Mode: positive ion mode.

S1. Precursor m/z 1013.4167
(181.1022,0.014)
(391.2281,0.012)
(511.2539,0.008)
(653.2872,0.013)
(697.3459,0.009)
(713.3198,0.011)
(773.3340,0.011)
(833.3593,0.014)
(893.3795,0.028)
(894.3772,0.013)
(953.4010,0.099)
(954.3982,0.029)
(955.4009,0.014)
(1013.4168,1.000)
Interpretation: Ion formula probably C46H70NaO23+. This scan alone may not settle the call. Retention 4.1 min.
Assigned peaks: 1013.4168 = precursor; 181.1022 = C14H13+

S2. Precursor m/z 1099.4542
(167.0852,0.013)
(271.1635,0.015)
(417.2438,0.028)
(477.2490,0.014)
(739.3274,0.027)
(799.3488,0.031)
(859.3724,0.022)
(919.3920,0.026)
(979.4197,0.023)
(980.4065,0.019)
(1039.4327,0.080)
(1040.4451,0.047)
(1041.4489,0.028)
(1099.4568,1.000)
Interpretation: Precursor loses C2H4O2 to 1039.4327, C6H12O6 to 919.3920. Retention 4.1 min.

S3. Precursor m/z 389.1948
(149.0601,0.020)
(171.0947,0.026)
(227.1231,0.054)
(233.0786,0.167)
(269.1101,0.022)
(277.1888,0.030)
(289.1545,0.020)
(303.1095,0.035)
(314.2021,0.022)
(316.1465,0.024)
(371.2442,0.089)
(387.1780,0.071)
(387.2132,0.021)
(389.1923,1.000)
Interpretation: Ion formula probably C20H30NaO6+. This scan alone may not settle the call. Retention 4.2 min.

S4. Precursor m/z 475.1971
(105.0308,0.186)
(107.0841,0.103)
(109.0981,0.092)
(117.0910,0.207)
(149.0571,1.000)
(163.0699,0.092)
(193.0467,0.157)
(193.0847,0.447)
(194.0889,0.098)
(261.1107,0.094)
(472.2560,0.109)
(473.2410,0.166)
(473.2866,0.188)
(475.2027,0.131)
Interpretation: Ion formula probably C25H31O9+. This scan alone may not settle the call. Some main peaks are unassigned, so the spectrum may be mixed. Retention 4.0 min.

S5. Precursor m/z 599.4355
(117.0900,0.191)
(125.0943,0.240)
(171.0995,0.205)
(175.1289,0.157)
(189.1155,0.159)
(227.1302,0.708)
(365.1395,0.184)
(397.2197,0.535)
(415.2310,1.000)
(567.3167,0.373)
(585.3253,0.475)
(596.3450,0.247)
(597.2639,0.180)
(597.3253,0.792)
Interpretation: Ion formula probably C30H63O11+. This scan alone may not settle the call. Some main peaks are unassigned, so the spectrum may be mixed. Retention 4.0 min.

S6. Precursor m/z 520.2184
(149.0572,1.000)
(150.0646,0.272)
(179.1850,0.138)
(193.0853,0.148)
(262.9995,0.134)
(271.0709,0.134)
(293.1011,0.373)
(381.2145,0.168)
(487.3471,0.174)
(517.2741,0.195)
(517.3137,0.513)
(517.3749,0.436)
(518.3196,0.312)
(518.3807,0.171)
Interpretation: Composition C26H34NO10+; not identified further. This ion alone may not settle the call. Some main peaks are unassigned, so the spectrum may be mixed. Retention 4.2 min.

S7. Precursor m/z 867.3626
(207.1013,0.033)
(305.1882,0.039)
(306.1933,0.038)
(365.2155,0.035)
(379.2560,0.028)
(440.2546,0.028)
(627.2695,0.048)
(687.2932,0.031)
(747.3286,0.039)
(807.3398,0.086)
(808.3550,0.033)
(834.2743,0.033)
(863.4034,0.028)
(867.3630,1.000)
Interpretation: Precursor loses C2H4O2 to 807.3398, C6H12O6 to 687.2932. Retention 4.0 min.

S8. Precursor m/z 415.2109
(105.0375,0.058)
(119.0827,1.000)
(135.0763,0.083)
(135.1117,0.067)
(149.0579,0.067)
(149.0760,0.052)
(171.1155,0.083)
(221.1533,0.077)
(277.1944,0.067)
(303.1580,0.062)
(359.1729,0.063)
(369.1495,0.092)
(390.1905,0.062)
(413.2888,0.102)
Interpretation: C24H31O6+; most likely C24H30O6 as [M+H]+. No structure assigned. Some main peaks are unassigned, so the spectrum may be mixed. Retention 4.0 min.

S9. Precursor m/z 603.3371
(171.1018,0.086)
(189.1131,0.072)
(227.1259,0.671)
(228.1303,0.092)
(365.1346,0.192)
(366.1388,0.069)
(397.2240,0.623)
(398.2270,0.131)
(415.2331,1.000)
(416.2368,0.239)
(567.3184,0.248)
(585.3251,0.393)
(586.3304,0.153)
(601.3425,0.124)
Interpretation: Ion formula probably C30H51O12+. Retention 4.0 min.
Assigned peaks: 585.3251 = C30H49O11+ (H2O lost); 567.3184 = C30H47O10+ (2 H2O lost); 415.2331 = C21H35O8+; 397.2240 = C21H33O7+; 227.1259 = C12H19O4+; 189.1131 = C9H17O4+; 171.1018 = C9H15O3+

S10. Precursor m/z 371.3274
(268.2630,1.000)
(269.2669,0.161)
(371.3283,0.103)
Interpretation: Ion formula probably C21H43N2O3+. Retention 4.0 min.
Assigned peaks: 371.3283 = precursor; 268.2630 = C17H34NO+

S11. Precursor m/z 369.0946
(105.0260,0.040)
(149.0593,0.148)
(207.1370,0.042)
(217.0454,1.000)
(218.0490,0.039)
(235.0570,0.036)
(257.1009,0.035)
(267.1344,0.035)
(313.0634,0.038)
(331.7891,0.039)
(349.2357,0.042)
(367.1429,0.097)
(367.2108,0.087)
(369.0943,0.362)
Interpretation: Ion formula probably C18H18NaO7+. This scan alone may not settle the call. Retention 4.0 min.
Assigned peaks: 369.0943 = precursor; 217.0454 = C10H10NaO4+; 149.0593 = C9H9O2+

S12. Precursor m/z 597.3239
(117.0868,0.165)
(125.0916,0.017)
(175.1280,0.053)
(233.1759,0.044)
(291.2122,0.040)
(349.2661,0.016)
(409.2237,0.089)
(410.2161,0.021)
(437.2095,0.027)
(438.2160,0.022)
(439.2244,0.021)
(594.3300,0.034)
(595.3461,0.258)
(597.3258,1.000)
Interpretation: Composition C29H50NaO11+; not identified further. This scan alone may not settle the call. Retention 3.9 min.

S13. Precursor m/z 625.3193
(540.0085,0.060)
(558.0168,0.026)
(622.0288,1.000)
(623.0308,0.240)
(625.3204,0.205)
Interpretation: Ion formula probably C30H50NaO12+. This ion alone may not settle the call. Some main peaks are unassigned, so the spectrum may be mixed. Retention 4.0 min.

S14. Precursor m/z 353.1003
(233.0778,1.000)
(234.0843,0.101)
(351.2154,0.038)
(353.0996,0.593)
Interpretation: C18H18NaO6+; most likely C18H18O6 as [M+Na]+. No structure assigned. Retention 4.3 min.
Structure candidates for C18H18O6 [M+Na]+, most likely first: 0.22 O=C(OCCOCCOC(=O)c1ccccc1O)c1ccccc1 (in silico); 0.78 something else

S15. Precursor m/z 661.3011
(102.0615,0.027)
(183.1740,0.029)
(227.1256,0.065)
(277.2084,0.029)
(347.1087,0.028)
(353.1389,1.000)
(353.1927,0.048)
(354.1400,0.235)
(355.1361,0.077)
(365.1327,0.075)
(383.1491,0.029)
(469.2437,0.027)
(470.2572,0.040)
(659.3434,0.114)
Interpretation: Candidate ion formulas, none certain: C31H50O13P+ 0.09. Retention 4.1 min.

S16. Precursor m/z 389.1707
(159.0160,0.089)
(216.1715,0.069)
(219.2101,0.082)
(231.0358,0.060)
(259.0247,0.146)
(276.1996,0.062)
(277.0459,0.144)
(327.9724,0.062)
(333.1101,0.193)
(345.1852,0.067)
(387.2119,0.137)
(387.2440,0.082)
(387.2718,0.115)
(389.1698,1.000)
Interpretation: Ion formula probably C16H31NaO7P+. This ion alone may not settle the call. Retention 4.0 min.

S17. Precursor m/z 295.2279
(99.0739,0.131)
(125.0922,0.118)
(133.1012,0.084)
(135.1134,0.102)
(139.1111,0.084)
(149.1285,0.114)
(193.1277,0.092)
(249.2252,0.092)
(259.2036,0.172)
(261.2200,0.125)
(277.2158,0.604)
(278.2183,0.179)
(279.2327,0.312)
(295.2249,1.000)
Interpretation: Ion formula probably C18H31O3+. Retention 4.1 min.

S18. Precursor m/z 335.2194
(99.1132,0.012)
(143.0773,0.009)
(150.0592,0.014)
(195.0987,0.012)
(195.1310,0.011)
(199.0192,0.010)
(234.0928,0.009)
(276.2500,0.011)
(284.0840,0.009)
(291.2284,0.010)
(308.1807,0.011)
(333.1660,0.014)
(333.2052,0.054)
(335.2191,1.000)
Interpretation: Ion formula probably C18H32NaO4+. This scan alone may not settle the call. Retention 4.1 min.

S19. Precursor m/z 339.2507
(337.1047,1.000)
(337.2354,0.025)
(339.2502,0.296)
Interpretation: Ion formula probably C18H36NaO4+. Some main peaks are unassigned, so the spectrum may be mixed. Retention 4.2 min.

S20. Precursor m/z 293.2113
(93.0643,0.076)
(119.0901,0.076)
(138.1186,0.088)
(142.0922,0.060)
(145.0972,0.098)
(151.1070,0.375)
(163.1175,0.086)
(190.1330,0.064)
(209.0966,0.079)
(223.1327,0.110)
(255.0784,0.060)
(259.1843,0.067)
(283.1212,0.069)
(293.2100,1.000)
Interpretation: Composition C18H29O3+; not identified further. This scan alone may not settle the call. Retention 4.3 min.

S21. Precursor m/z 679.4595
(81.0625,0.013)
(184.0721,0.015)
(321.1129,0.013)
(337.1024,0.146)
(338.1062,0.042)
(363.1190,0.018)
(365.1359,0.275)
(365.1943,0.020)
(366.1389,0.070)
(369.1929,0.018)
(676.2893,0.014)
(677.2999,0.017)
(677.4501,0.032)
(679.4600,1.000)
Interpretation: Ion formula probably C33H68NaO12+. This ion alone may not settle the call. Retention 4.1 min.

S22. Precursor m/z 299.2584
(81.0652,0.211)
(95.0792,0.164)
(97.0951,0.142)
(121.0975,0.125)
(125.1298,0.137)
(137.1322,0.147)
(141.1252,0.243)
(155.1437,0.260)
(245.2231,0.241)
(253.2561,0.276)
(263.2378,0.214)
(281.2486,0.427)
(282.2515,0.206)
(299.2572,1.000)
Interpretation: Composition C18H35O3+; not identified further. This scan alone may not settle the call. Retention 4.2 min.

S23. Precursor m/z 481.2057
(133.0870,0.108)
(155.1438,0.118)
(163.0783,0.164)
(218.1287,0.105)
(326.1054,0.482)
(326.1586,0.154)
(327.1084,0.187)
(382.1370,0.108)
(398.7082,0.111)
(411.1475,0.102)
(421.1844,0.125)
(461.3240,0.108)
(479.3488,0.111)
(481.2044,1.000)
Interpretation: Precursor loses C2H4O2 to 421.1844. Small ions: 155.1438 C10H19O+. Retention 4.1 min.

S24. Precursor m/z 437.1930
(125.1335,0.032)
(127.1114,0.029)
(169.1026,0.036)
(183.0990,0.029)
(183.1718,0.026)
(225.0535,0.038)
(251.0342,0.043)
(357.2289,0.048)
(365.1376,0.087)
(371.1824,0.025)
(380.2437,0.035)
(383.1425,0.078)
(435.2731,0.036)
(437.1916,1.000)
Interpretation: Ion formula probably C24H30NaO6+. This ion alone may not settle the call. Retention 4.0 min.

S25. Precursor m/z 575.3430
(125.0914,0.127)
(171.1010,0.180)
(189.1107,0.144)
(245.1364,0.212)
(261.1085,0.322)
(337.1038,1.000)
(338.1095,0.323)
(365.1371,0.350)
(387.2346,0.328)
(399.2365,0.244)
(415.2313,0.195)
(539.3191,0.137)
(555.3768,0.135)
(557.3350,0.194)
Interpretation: Ion formula probably C29H51O11+. Some main peaks are unassigned, so the spectrum may be mixed. Retention 4.0 min.

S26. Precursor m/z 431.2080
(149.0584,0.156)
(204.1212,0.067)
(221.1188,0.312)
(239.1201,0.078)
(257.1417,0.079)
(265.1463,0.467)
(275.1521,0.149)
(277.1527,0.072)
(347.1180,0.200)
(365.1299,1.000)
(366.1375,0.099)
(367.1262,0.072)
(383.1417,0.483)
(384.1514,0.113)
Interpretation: Ion formula probably C24H31O7+. This scan alone may not settle the call. Some main peaks are unassigned, so the spectrum may be mixed. Retention 4.1 min.

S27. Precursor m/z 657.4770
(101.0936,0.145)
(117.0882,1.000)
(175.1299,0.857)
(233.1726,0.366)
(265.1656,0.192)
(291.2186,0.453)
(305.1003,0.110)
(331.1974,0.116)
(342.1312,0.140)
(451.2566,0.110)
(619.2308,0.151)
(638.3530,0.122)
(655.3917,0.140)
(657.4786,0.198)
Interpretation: Composition C33H69O12+; not identified further. This scan alone may not settle the call. Some main peaks are unassigned, so the spectrum may be mixed. Retention 4.1 min.

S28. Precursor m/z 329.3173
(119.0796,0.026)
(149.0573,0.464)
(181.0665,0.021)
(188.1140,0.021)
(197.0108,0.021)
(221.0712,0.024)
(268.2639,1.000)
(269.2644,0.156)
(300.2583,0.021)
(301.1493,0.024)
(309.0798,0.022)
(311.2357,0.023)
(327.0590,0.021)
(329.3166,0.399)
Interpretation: Tentatively N,N-dimethyl-3-(tetradecanoylamino)propan-1-amine oxide, CCCCCCCCCCCCCC(=O)NCCC[N+](C)(C)[O-] or a related isomer (C19H40N2O2, [M+H]+). This scan alone may not settle the call. Retention 4.2 min.
Structure candidates for C19H40N2O2 [M+H]+, most likely first: 0.51 N,N-dimethyl-3-(tetradecanoylamino)propan-1-amine oxide, CCCCCCCCCCCCCC(=O)NCCC[N+](C)(C)[O-]; 0.49 something else
Assigned peaks: 329.3166 = precursor; 268.2639 = C17H34NO+ (C2H7NO lost)

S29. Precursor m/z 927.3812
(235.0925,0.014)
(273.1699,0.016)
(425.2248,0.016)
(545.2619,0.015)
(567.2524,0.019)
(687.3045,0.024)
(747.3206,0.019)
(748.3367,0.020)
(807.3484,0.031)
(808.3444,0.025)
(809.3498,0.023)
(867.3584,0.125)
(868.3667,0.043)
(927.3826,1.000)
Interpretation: Precursor loses C2H4O2 to 867.3584, C6H12O6 to 747.3206. Retention 4.0 min.

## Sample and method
Organism or sample type: Homo sapiens
Instrument: maXis
Study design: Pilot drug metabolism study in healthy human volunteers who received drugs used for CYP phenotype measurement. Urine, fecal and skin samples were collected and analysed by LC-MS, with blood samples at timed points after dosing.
Clinical group: healthy
Material: skin
Dataset: DrugMetabolism
Tags: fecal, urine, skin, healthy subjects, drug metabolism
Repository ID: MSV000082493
